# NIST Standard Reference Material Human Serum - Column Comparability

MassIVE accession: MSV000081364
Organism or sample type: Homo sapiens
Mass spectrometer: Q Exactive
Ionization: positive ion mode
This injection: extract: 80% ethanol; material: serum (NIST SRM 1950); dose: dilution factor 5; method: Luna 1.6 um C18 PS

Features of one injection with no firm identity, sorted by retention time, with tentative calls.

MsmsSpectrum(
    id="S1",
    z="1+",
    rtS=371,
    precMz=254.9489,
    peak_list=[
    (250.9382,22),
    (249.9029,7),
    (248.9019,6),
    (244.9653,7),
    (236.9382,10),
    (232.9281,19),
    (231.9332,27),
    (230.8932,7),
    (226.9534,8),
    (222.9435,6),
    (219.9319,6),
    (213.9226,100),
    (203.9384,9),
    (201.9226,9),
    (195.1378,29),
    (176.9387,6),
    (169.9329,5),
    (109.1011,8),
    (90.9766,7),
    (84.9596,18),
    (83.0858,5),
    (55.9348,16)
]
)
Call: Reads as inorganic or metal-containing ion.

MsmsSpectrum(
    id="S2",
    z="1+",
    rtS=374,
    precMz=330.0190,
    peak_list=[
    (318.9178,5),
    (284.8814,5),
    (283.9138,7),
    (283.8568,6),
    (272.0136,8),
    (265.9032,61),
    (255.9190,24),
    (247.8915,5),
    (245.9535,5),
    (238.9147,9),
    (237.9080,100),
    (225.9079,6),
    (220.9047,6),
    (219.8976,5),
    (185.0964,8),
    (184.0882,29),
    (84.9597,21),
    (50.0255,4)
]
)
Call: Reads as inorganic or metal-containing ion.

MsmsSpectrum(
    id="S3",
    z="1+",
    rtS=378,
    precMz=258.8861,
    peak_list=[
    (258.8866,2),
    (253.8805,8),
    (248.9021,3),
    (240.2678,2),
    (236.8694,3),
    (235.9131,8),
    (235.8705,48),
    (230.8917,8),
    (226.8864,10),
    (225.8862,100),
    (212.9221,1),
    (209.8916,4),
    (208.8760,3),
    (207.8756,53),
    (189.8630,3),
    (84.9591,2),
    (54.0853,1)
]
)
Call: Likely iron adduct ion: Fe2C4H5NO5+.

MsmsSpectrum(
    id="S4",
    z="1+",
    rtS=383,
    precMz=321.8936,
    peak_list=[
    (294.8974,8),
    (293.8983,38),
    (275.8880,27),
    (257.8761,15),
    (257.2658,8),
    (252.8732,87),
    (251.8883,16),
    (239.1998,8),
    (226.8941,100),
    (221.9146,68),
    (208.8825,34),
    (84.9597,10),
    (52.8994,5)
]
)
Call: Reads as inorganic or metal-containing ion.

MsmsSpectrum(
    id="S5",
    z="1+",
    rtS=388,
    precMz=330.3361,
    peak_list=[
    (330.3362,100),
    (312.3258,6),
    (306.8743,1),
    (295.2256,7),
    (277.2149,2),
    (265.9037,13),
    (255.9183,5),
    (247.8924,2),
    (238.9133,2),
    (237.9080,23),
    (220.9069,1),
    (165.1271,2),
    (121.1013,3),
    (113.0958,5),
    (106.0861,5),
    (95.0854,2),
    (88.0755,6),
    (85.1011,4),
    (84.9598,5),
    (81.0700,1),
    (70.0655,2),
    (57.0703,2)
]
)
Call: Ion formula C20H44NO2+; adduct and structure open.

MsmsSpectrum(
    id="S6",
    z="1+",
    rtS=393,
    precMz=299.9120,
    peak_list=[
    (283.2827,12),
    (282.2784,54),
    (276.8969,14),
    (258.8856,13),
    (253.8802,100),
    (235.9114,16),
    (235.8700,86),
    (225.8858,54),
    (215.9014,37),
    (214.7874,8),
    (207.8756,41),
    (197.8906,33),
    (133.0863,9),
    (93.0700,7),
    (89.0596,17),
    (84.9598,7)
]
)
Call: Reads as inorganic or metal-containing ion.

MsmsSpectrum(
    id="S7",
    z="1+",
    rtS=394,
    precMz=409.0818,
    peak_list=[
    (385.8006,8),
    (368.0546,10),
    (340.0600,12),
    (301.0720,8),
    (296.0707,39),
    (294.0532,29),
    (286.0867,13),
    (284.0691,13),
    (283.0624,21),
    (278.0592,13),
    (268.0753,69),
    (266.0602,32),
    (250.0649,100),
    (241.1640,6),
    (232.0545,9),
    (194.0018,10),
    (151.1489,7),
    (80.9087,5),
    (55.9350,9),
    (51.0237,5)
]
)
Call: Likely iron adduct ion: FeC17H23NO7+.

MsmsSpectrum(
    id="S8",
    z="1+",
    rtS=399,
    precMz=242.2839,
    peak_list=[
    (242.2841,100,"C16H36N+ precursor"),
    (236.8790,1),
    (212.8522,1),
    (208.8828,2),
    (185.9838,1),
    (177.9560,1),
    (159.9693,22),
    (146.9607,2),
    (141.9588,16),
    (131.9741,7),
    (128.9505,1),
    (113.9636,9),
    (108.9581,2),
    (90.9473,1),
    (85.1013,22,"C6H13+"),
    (71.0857,30,"C5H11+"),
    (57.0703,40,"C4H9+"),
    (55.9560,1),
    (54.9304,1)
]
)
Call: Ion formula C16H36N+; adduct and structure open. This scan alone may not settle the call.

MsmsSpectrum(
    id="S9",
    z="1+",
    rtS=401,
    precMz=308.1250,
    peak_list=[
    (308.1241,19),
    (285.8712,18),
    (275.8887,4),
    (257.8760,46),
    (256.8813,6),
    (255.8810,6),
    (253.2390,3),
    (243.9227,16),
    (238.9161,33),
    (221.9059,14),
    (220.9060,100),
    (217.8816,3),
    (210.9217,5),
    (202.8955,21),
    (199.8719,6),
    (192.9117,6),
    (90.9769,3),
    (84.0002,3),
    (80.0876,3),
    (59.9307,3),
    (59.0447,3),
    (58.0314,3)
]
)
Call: Ion formula C17H19NNaO3+; adduct and structure open. This ion alone may not settle the call. Much of the strong signal is not assigned to this ion.

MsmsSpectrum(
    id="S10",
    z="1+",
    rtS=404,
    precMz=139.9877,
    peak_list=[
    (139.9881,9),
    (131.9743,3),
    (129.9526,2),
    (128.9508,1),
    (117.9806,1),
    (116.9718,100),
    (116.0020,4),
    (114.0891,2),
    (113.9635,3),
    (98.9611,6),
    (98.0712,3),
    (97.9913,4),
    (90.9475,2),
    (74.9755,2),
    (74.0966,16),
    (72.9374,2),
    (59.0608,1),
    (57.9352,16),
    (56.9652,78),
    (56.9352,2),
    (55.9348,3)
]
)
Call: Reads as inorganic or metal-containing ion.

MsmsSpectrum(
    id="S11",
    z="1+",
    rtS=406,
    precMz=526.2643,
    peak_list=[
    (464.2349,8),
    (463.2320,56,"C25H35O8+ loss of CH5NO2"),
    (447.3451,2),
    (445.2244,2),
    (367.1371,2),
    (333.2033,2),
    (288.2024,11),
    (287.1999,100,"C19H27O2+"),
    (245.1529,16,"C16H21O2+"),
    (217.1224,8,"C14H17O2+"),
    (205.1225,46,"C13H17O2+"),
    (191.1066,39,"C12H15O2+"),
    (165.0907,6,"C10H13O2+"),
    (163.0751,5,"C10H11O2+"),
    (159.0287,5,"C6H7O5+"),
    (149.0601,2),
    (141.0180,32,"C6H5O4+"),
    (131.0341,5,"C5H7O4+"),
    (113.0233,2),
    (103.0389,2),
    (95.0126,2),
    (85.0285,9,"C4H5O2+")
]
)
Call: Likely formula C26H36O10 ([M+NH4]+, ion C26H40NO10+). Likely class: Prenol lipids.

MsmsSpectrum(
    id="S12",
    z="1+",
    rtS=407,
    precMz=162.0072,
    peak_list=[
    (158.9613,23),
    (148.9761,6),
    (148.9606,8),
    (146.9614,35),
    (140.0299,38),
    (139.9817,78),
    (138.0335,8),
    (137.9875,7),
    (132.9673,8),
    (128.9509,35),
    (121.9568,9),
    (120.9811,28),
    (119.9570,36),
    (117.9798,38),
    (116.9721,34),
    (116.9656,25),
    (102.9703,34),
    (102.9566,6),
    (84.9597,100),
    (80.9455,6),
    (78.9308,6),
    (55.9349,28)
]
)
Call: Reads as inorganic or metal-containing ion.

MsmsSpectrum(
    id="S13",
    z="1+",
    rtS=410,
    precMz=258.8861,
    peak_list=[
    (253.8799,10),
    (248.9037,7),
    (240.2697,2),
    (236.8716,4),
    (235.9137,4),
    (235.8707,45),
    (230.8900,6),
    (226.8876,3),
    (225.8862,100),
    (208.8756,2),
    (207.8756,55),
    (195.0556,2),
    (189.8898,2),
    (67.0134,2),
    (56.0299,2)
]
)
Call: Likely iron adduct ion: Fe2C4H5NO5+.

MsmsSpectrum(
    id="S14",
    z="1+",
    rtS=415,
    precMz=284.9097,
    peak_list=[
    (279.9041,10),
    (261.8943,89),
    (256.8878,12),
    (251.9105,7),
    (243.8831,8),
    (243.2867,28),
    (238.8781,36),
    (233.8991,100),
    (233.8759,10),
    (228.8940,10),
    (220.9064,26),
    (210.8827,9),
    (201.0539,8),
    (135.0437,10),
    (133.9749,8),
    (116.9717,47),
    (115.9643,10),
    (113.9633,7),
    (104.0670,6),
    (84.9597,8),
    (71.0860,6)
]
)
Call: Reads as inorganic or metal-containing ion.

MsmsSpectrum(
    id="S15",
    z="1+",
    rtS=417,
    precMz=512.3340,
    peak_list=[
    (512.3349,20,"C24H51NO8P+ precursor"),
    (494.3258,5,"C24H49NO7P+ loss of H2O"),
    (258.1091,1),
    (217.9572,3),
    (212.9511,2),
    (194.9410,3),
    (184.0733,66,"C5H15NO4P+"),
    (124.9999,8,"C2H6O4P+"),
    (105.1104,2),
    (104.1069,100,"C5H14NO+"),
    (86.0964,16,"C5H12N+"),
    (60.0812,5,"C3H10N+")
]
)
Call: Tentatively the lipid LPC 16:0;O (C24H50NO8P, [M+H]+).

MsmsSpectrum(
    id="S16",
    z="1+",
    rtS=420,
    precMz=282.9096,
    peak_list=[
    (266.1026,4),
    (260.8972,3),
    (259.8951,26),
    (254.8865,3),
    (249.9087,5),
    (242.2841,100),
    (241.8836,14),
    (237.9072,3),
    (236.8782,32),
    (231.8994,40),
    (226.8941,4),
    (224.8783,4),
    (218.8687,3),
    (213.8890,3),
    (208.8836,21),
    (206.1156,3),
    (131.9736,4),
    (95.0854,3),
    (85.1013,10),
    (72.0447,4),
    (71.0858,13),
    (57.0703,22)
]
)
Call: Unassigned.

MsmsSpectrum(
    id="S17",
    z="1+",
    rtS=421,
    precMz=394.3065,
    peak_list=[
    (394.3048,30,"C22H40N3O3+ precursor"),
    (219.0527,6),
    (211.8423,5),
    (132.0766,100,"C4H10N3O2+"),
    (102.9741,6),
    (90.0549,14,"C3H8NO2+"),
    (75.9579,5),
    (70.8812,5)
]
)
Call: Best ion formula, uncertain: C22H40N3O3+.

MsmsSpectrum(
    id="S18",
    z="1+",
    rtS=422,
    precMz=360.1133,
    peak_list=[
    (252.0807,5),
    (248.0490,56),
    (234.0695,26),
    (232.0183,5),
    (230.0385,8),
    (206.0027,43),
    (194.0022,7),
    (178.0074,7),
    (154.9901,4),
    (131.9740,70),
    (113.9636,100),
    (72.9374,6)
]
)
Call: Likely iron adduct ion: FeC17H24N2O3+.

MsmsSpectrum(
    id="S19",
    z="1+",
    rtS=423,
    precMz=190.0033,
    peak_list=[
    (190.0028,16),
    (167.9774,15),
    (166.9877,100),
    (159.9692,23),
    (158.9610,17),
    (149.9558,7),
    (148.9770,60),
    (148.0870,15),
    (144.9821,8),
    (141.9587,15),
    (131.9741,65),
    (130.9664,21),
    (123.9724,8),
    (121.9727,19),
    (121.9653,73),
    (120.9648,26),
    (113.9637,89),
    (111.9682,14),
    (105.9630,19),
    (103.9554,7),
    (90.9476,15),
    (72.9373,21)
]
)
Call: Reads as inorganic or metal-containing ion.

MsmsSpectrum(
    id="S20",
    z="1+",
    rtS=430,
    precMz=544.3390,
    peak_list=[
    (544.3380,4,"C28H51NO7P+ precursor"),
    (185.0765,2),
    (184.0732,100,"C5H15NO4P+"),
    (146.9819,3),
    (124.9997,6,"C2H6O4P+"),
    (104.1068,16,"C5H14NO+"),
    (86.0964,14,"C5H12N+"),
    (60.0812,3)
]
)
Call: Tentatively the lipid LPC 20:4 (C28H50NO7P, [M+H]+).

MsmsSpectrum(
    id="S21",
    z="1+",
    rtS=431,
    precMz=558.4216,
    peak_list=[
    (232.0555,7),
    (177.1119,11,"C8H17O4+"),
    (133.0860,50,"C6H13O3+"),
    (89.0597,100,"C4H9O2+"),
    (85.1012,10,"C6H13+"),
    (71.0858,31,"C5H11+"),
    (57.0703,10,"C4H9+")
]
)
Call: [M+NH4]+ of C27H56O10; best candidate, uncertain: CCCCCCCCCOCCOCCOCCOCCOCCOCCOCCOCCOCCO. Likely class: Organooxygen compounds.
Ranked candidates for C27H56O10 [M+NH4]+: CCCCCCCCCOCCOCCOCCOCCOCCOCCOCCOCCOCCO: 0.54; other: 0.46

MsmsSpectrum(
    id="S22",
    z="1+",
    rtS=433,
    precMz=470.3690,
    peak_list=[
    (453.3404,7,"C23H49O8+ loss of NH3"),
    (360.6810,6),
    (303.2585,7),
    (217.9565,7),
    (215.2013,9,"C13H27O2+"),
    (212.1292,6),
    (183.0068,6),
    (177.1119,11,"C8H17O4+"),
    (133.0857,53,"C6H13O3+"),
    (93.8636,6),
    (89.0596,100,"C4H9O2+"),
    (85.1010,25,"C6H13+"),
    (71.0859,30,"C5H11+"),
    (57.0703,6,"C4H9+"),
    (54.9751,5)
]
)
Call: [M+NH4]+ of C23H48O8; a weak lead is CCCCCCCCCOCCOCCOCCOCCOCCOCCOCCO or something close to it. Likely class: Organooxygen compounds.
Ranked candidates for C23H48O8 [M+NH4]+: CCCCCCCCCOCCOCCOCCOCCOCCOCCOCCO: 0.41; CCC(C)CCCCCOCCOCCOCCOCCOCCOCCOCCO (in silico): 0.03; CC(C)CCCCCCOCCOCCOCCOCCOCCOCCOCCO (in silico): 0.03; other: 0.53
